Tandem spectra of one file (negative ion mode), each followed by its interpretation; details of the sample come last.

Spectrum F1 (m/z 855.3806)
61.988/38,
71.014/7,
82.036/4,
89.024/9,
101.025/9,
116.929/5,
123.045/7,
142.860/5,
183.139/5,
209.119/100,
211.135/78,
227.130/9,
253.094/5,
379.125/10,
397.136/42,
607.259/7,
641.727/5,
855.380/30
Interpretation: Low-mass fragments fit 101.025 C4H5O3-, 89.024 C3H5O3-, 71.014 C3H3O2-. Formula: undetermined. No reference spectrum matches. CE 27.5.

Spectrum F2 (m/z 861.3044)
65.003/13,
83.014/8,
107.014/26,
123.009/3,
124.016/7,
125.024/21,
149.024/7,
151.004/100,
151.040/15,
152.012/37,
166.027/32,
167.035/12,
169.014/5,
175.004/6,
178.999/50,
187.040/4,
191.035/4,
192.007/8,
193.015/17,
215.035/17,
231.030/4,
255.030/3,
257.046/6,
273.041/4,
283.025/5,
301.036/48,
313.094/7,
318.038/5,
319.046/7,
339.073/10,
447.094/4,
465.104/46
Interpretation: Low-mass fragments fit 125.024 C6H5O3-, 83.014 C4H3O2-. Formula: undetermined. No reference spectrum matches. CE 27.5.

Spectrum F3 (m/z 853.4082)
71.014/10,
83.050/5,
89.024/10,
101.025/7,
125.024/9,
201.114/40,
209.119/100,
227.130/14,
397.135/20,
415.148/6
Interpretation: Tentative composition C39H65O20-. (p = 0.58). CE 27.5.
Peak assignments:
- m/z 415.148 C15H27O13-
- m/z 397.135 C15H25O12-
- m/z 227.130 C12H19O4-
- m/z 209.119 C12H17O3-
- m/z 201.114 C10H17O4-
- m/z 125.024 C6H5O3-
- m/z 101.025 C4H5O3-
- m/z 89.024 C3H5O3-
- m/z 83.050 C5H7O-
- m/z 71.014 C3H3O2-

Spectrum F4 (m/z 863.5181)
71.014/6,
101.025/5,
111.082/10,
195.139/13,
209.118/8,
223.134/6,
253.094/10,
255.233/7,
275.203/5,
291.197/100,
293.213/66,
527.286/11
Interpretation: Tentative composition C47H75O14-. (p = 0.59). CE 27.5.
Peak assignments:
- m/z 527.286 C27H43O10-
- m/z 293.213 C18H29O3-
- m/z 291.197 C18H27O3-
- m/z 255.233 C16H31O2-
- m/z 253.094 C9H17O8-
- m/z 223.134 C13H19O3-
- m/z 209.118 C12H17O3-
- m/z 195.139 C12H19O2-
- m/z 111.082 C7H11O-
- m/z 101.025 C4H5O3-
- m/z 71.014 C3H3O2-

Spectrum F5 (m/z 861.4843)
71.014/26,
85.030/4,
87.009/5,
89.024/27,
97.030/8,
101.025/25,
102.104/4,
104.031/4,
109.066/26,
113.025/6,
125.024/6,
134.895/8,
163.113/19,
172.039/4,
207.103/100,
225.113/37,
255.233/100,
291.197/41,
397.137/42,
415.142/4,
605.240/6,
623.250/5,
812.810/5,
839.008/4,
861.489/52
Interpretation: C43H73O17-; most likely C43H74O17 as [M-H]-. No structure assigned. (p = 0.75). CE 27.5.
Peak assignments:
- m/z 861.489 precursor
- m/z 397.137 C15H25O12-
- m/z 291.197 C18H27O3-
- m/z 255.233 C16H31O2-
- m/z 225.113 C12H17O4-
- m/z 207.103 C12H15O3-
- m/z 163.113 C11H15O-
- m/z 125.024 C6H5O3-
- m/z 113.025 C5H5O3-
- m/z 109.066 C7H9O-
- m/z 101.025 C4H5O3-
- m/z 97.030 C5H5O2-
- m/z 89.024 C3H5O3-
- m/z 87.009 C3H3O3-
- m/z 85.030 C4H5O2-
- m/z 71.014 C3H3O2-

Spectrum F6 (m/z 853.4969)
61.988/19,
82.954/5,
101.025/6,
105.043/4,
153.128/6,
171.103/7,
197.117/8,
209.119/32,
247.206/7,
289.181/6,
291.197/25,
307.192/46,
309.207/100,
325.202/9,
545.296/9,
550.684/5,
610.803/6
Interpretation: Tentative composition C45H73O15-. (p = 0.81). CE 27.5.
Peak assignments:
- m/z 545.296 C27H45O11-
- m/z 325.202 C18H29O5-
- m/z 309.207 C18H29O4-
- m/z 307.192 C18H27O4-
- m/z 291.197 C18H27O3-
- m/z 289.181 C18H25O3-
- m/z 247.206 C17H27O-
- m/z 209.119 C12H17O3-
- m/z 171.103 C9H15O3-
- m/z 153.128 C10H17O-
- m/z 101.025 C4H5O3-

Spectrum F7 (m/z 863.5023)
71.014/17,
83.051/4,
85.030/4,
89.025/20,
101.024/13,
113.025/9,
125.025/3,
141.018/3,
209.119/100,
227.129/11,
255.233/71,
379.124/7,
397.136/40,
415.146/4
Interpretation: Tentative composition C43H75O17-. (p = 0.62). CE 27.5.
Peak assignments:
- m/z 397.136 C15H25O12-
- m/z 379.124 C15H23O11-
- m/z 255.233 C16H31O2-
- m/z 227.129 C12H19O4-
- m/z 209.119 C12H17O3-
- m/z 113.025 C5H5O3-
- m/z 101.024 C4H5O3-
- m/z 89.025 C3H5O3-
- m/z 71.014 C3H3O2-

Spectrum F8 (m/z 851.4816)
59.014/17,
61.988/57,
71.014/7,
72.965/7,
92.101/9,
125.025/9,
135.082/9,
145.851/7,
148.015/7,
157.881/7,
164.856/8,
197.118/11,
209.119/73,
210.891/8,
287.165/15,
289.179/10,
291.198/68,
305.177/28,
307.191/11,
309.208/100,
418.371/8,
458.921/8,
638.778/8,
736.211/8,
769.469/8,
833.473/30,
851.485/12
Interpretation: Mass differences fit H2O to 833.473. Low-mass fragments fit 135.082 C9H11O-, 125.025 C6H5O3-, 71.014 C3H3O2-, 59.014 C2H3O2-. Formula: undetermined. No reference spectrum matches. CE 27.5.

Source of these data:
Study organism: Cercis glabra
MS platform: Q Exactive
Dataset: Reference metabolome of Cercis glabra, several tissues, redundant spectra removed
